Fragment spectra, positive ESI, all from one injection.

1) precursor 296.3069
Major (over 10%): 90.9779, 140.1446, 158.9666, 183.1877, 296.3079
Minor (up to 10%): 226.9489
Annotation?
Best ion formula, uncertain: C18H38N3+. Observed at 0.2 min.
Peak formulas, by exact mass: 296.3079: C18H38N3+ (precursor); 183.1877: C11H23N2+; 140.1446: C9H18N+

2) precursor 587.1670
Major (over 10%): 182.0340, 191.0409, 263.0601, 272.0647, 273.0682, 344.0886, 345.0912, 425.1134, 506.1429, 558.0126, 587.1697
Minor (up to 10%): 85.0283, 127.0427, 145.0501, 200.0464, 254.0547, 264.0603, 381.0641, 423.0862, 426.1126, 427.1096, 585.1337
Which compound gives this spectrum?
Losses from the precursor: C6H10O5 to 425.1134, C12H20O10 to 263.0601. Observed at 0.4 min.

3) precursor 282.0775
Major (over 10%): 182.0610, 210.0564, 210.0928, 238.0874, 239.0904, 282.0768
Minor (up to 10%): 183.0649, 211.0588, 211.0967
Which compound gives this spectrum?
C16H12NO4+; most likely C16H11NO4 as [M+H]+. No structure assigned. Observed at 0.5 min.
Peak formulas, by exact mass: 282.0768: C16H12NO4+ (precursor); 238.0874: C15H12NO2+; 210.0928: C14H12NO+; 210.0564: C13H8NO2+; 182.0610: C12H8NO+

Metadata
Acquired on: impact
Preparation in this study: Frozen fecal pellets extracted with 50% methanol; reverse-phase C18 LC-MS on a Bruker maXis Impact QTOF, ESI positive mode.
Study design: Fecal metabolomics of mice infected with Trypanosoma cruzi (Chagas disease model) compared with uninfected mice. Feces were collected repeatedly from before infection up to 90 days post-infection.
Run details: run type: pooled QC; method: LC-MS C18 positive ESI, maXis Impact
